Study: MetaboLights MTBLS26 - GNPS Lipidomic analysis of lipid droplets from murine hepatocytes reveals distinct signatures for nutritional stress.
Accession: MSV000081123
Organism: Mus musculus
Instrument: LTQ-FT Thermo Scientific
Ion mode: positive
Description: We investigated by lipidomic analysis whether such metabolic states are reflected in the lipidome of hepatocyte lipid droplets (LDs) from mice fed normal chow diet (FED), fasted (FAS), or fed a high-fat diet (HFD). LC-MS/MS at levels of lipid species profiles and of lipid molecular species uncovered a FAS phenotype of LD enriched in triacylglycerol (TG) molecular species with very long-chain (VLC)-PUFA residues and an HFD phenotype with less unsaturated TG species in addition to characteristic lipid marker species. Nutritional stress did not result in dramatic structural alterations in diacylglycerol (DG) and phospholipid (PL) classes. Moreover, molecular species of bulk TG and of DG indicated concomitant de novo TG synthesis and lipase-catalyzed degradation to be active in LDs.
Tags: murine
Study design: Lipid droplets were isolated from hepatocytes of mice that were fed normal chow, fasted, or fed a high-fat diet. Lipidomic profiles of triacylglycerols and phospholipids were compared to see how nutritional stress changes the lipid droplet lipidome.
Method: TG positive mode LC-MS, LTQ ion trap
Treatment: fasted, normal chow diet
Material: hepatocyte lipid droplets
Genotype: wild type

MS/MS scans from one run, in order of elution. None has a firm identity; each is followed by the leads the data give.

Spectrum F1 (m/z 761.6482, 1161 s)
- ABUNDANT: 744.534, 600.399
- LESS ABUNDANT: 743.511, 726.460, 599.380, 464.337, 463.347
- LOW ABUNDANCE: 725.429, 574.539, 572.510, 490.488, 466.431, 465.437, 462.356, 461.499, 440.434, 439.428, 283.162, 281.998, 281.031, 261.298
Tentative composition C43H90N2O6P+. This scan alone may not settle the call. Much of the strong signal is not assigned to this ion.

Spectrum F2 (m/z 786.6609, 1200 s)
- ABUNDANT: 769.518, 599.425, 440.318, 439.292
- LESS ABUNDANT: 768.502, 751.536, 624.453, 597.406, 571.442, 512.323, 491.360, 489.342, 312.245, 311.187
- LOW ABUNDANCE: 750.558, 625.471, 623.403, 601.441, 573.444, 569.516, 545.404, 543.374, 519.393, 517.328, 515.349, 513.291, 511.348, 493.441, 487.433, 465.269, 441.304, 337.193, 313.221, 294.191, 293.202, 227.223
Tentative composition C47H89NNaO6+. This ion alone may not settle the call. Much of the strong signal is not assigned to this ion.

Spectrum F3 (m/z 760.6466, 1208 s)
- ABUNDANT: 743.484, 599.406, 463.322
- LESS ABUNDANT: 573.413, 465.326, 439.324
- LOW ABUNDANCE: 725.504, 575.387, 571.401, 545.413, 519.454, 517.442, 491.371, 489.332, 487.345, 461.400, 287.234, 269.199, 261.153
Tentative composition C47H86NO6+. Much of the strong signal is not assigned to this ion.
